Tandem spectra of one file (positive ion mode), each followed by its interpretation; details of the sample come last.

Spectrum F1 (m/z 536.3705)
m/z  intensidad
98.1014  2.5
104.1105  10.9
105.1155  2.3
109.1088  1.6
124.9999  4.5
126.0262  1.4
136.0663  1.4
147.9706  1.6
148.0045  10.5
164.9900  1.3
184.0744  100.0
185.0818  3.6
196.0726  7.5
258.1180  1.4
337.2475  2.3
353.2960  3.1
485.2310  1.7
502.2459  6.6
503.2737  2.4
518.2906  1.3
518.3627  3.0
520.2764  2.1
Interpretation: A weak lead: LPC 19:1, C27H54NO7P, [M+H]+. RT = 6.3 min.
Peaks:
m/z 196.0726 C6H15NO4P+
m/z 184.0744 C5H15NO4P+
m/z 124.9999 C2H6O4P+

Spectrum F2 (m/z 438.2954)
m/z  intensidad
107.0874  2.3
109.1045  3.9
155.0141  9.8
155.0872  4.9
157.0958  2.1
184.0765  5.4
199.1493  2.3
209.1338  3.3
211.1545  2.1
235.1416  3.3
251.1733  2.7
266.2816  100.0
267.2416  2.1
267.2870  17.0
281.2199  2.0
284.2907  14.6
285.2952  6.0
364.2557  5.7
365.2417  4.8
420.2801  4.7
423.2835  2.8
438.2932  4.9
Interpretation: The ion is C21H45NO6P+. A better scan would help confirm this. RT = 6.0 min

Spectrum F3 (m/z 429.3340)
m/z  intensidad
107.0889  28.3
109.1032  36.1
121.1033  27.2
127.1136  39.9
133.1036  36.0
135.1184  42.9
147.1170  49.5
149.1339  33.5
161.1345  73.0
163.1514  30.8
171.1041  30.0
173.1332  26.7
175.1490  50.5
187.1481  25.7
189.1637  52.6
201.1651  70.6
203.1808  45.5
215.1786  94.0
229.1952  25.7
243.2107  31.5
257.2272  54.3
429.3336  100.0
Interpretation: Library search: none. No confident formula. Low-mass fragments fit 173.1332 C13H17+, 149.1339 C11H17+, 147.1170 C11H15+, 135.1184 C10H15+. RT = 6.1 min

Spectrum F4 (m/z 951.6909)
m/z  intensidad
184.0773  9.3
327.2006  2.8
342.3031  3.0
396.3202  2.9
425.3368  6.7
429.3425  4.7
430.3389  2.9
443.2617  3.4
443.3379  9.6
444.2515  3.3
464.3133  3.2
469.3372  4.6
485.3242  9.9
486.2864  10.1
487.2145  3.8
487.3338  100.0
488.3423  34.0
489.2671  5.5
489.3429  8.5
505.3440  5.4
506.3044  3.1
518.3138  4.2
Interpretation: Ion formula probably C56H96NaO10+. This ion alone may not settle the call. RT = 6.2 min.
Peaks:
m/z 486.2864 C25H42O9+•
m/z 469.3372 C23H49O9+

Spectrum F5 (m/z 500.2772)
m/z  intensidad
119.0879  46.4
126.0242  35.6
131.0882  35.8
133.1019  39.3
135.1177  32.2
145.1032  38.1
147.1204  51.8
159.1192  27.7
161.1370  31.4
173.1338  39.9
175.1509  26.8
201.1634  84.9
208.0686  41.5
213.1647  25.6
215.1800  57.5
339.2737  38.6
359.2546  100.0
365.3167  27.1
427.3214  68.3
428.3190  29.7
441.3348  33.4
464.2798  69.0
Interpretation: Ion formula probably C25H43NO7P+. RT = 5.5 min

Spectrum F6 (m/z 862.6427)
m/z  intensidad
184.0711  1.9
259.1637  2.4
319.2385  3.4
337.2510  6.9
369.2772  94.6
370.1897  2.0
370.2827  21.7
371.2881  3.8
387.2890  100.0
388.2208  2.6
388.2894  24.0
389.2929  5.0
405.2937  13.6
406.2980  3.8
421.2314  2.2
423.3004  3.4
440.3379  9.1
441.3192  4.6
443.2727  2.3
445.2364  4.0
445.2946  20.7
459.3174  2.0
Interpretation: Ion formula probably C50H88NO10+. This ion alone may not settle the call. RT = 5.6 min.
Peaks:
m/z 445.2946 C27H41O5+
m/z 440.3379 C25H46NO5+
m/z 387.2890 C25H39O3+
m/z 369.2772 C25H37O2+

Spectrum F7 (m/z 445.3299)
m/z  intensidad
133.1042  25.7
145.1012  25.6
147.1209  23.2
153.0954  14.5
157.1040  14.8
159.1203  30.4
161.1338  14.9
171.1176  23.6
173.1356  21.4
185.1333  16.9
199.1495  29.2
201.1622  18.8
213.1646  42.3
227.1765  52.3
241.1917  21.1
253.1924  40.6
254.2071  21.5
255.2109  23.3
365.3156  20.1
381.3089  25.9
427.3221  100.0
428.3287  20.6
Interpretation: The ion is C28H45O4+. A better scan would help confirm this. Some main peaks are unassigned, so the spectrum may be mixed. RT = 5.5 min

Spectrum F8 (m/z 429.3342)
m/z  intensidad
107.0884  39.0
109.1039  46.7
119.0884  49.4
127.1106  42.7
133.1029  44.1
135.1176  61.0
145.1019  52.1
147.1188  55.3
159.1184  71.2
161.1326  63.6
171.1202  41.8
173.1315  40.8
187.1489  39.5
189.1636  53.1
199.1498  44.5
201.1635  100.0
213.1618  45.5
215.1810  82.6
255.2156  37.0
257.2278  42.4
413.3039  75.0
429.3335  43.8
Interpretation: Ion formula probably C28H45O3+. Class: Steroids and steroid derivatives. RT = 5.3 min.
Peaks:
m/z 429.3335 precursor
m/z 413.3039 C27H41O3+ (CH4 lost)
m/z 257.2278 C19H29+
m/z 215.1810 C16H23+
m/z 201.1635 C15H21+
m/z 199.1498 C15H19+
m/z 189.1636 C14H21+
m/z 187.1489 C14H19+
m/z 161.1326 C12H17+
m/z 159.1184 C12H15+
m/z 145.1019 C11H13+
m/z 135.1176 C10H15+

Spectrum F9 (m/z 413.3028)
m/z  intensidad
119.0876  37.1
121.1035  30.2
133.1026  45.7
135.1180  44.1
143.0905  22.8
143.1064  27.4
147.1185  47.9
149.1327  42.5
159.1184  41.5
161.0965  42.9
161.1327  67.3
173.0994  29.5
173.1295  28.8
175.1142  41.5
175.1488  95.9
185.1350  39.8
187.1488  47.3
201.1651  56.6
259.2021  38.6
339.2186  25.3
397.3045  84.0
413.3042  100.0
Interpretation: Ion formula probably C27H41O3+. RT = 6.3 min.
Peaks:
m/z 413.3042 precursor
m/z 201.1651 C15H21+
m/z 187.1488 C14H19+
m/z 175.1488 C13H19+
m/z 161.1327 C12H17+
m/z 161.0965 C11H13O+
m/z 159.1184 C12H15+
m/z 149.1327 C11H17+
m/z 143.1064 C8H15O2+
m/z 135.1180 C10H15+
m/z 133.1026 C10H13+

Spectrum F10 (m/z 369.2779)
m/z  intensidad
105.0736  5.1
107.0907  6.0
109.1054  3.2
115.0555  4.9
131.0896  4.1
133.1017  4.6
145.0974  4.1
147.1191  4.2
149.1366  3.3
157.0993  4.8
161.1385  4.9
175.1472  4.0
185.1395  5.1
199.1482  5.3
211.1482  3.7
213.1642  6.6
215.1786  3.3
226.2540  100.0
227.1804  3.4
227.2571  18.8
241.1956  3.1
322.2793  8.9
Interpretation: Ion formula probably C25H37O2+. RT = 5.7 min

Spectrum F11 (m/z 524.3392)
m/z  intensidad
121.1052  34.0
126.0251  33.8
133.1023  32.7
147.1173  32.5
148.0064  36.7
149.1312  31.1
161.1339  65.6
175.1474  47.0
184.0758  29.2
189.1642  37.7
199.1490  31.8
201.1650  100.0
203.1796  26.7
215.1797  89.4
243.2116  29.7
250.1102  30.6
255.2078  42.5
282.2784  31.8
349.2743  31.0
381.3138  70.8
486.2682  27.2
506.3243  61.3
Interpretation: [M+H-H2O]+ of C29H51NO6S; a weak lead is 3alpha,7alpha-dihydroxy-5beta-cholestan-26-oyl taurine, CC(CCCC(C)C1CCC2C3C(O)CC4CC(O)CCC4(C)C3CCC12C)C(=O)NCCS(=O)(=O)O or something close to it. RT = 5.4 min.
Possible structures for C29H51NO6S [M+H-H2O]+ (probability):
3alpha,7alpha-dihydroxy-5beta-cholestan-26-oyl taurine, CC(CCCC(C)C1CCC2C3C(O)CC4CC(O)CCC4(C)C3CCC12C)C(=O)NCCS(=O)(=O)O: 41%
something else: 59%
Peaks:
m/z 381.3138 C27H41O+
m/z 349.2743 C22H37O3+
m/z 282.2784 C18H36NO+
m/z 250.1102 C10H20NO4S+
m/z 243.2116 C18H27+
m/z 215.1797 C16H23+
m/z 203.1796 C15H23+
m/z 201.1650 C15H21+
m/z 199.1490 C15H19+
m/z 189.1642 C14H21+
m/z 184.0758 C12H10NO+
m/z 175.1474 C13H19+
m/z 161.1339 C12H17+
m/z 148.0064 C4H6NO3S+
m/z 147.1173 C11H15+
m/z 133.1023 C10H13+

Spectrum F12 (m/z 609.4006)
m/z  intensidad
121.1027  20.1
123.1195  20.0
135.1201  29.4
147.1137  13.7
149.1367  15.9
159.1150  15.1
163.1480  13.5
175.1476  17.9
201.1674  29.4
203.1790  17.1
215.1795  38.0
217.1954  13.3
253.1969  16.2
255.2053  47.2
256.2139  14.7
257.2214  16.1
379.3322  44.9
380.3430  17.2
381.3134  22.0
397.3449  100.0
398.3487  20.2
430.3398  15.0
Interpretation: Ion formula probably C34H57O9+. RT = 5.4 min

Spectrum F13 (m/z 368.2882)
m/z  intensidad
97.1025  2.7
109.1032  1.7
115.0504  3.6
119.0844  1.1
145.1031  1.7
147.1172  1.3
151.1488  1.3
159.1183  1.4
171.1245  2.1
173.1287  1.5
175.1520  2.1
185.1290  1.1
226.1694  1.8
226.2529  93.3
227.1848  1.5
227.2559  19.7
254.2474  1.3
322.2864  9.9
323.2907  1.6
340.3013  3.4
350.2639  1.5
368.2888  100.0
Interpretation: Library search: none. Formula candidates: C20H38N3O3+ 0.48. Losses from the precursor: CH2O2 to 322.2864. RT = 5.7 min

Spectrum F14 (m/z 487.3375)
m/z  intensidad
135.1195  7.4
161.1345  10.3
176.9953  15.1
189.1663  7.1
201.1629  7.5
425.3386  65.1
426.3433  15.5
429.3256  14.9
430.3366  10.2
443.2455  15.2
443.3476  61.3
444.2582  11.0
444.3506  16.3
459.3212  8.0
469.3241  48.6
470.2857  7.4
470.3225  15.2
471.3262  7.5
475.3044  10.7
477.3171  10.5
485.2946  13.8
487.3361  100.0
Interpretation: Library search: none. No confident formula. RT = 6.2 min

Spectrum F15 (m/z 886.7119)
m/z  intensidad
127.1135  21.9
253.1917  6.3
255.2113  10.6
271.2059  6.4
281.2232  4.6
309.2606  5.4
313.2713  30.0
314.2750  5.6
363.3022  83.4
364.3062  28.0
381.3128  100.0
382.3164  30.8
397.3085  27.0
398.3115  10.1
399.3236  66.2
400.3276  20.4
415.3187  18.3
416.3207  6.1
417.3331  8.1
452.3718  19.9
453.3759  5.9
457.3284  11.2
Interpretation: Ion formula probably C54H96NO8+. This ion alone may not settle the call. RT = 5.8 min

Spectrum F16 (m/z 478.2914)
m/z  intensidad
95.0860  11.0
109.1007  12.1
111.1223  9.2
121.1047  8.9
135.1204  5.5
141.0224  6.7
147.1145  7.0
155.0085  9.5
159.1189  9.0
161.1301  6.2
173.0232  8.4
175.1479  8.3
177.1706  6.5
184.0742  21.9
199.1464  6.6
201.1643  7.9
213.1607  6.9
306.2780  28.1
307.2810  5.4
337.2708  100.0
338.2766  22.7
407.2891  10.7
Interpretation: The ion is C23H45NO7P+. RT = 5.7 min

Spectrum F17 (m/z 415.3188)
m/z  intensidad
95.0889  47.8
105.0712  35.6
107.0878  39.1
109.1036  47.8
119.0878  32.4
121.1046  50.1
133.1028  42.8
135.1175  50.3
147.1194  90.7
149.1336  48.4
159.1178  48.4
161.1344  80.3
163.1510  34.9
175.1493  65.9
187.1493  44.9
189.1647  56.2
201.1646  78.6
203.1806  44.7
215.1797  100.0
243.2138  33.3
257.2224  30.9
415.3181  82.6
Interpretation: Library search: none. No confident formula. Low-mass fragments fit 159.1178 C12H15+, 149.1336 C11H17+, 135.1175 C10H15+, 133.1028 C10H13+, 105.0712 C8H9+. RT = 5.5 min

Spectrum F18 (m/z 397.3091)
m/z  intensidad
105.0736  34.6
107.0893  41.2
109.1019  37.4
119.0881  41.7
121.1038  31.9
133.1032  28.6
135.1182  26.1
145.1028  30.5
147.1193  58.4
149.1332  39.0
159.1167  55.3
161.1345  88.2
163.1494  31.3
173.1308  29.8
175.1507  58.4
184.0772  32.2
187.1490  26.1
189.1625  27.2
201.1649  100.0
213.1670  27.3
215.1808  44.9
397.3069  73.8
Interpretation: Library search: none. No confident formula. Low-mass fragments fit 163.1494 C12H19+, 149.1332 C11H17+, 145.1028 C11H13+, 135.1182 C10H15+, 109.1019 C8H13+. RT = 6.3 min

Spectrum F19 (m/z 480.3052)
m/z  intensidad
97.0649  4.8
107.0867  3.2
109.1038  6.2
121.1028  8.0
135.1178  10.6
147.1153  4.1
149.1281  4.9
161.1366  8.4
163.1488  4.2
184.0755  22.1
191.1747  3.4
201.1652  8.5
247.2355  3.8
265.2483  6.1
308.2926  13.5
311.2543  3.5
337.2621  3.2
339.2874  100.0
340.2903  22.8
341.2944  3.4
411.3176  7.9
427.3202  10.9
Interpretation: The ion is C23H47NO7P+. A better scan would help confirm this. RT = 5.9 min

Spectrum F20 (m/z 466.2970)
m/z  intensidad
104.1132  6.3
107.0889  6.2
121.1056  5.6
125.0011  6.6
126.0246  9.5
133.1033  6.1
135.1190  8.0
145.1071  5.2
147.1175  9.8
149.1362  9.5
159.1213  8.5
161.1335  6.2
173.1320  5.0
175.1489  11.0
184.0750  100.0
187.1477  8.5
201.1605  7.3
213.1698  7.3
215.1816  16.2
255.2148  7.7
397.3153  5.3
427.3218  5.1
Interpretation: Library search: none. No confident formula. Low-mass fragments fit 161.1335 C12H17+, 147.1175 C11H15+. RT = 5.4 min

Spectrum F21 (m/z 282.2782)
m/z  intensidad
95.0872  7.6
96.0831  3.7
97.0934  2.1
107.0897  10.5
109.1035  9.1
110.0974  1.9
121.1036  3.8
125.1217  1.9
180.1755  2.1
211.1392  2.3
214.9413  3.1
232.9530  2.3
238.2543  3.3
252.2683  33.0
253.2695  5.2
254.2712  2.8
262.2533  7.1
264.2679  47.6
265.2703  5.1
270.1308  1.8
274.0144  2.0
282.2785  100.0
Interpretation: C18H36NO+; most likely C18H35NO as [M+H]+. No structure assigned. A better scan would help confirm this. RT = 5.4 min.
Peaks:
m/z 282.2785 precursor
m/z 264.2679 C18H34N+ (H2O lost)
m/z 252.2683 C17H34N+ (CH2O lost)
m/z 238.2543 C16H32N+ (C2H4O lost)
m/z 180.1755 C12H22N+

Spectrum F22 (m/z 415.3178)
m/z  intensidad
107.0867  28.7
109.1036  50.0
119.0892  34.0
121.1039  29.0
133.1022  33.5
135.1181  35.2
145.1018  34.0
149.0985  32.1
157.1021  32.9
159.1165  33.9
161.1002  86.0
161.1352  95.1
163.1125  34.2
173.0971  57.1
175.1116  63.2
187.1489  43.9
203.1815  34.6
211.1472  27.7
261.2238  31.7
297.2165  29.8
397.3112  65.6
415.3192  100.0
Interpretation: The ion is C27H43O3+. Class: Steroids and steroid derivatives. RT = 6.1 min.
Possible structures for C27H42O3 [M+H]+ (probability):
CC(C)=CCCC(C)C1CCC2C1(C)CCC1C23C=CC2(CC(O)CCC12C)OO3: 18%
C=C1C(=CC=C2CCCC3(C)C2CCC3C(C)CCCC(C)(C)O)CC(=O)CC1O: 10%
8,25-dihydroxy-9,10-seco-4,6,10(19)-cholestatrien-3-one, C=C1CCC(=O)C=C1C=CC1(O)CCCC2(C)C(C(C)CCCC(C)(C)O)CCC12: 3%
something else: 69%
Peaks:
m/z 415.3192 precursor
m/z 397.3112 C27H41O2+ (H2O lost)
m/z 261.2238 C18H29O+
m/z 203.1815 C15H23+
m/z 187.1489 C14H19+
m/z 175.1116 C12H15O+
m/z 173.0971 C12H13O+
m/z 163.1125 C11H15O+
m/z 159.1165 C12H15+
m/z 157.1021 C12H13+
m/z 145.1018 C11H13+
m/z 135.1181 C10H15+
m/z 133.1022 C10H13+
m/z 107.0867 C8H11+

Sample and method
Source given for the study: animalia
Mass spectrometer: maXis
Preparation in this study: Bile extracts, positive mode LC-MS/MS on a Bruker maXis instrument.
Material: bile
Method: positive mode LC-MS/MS, maXis
Study: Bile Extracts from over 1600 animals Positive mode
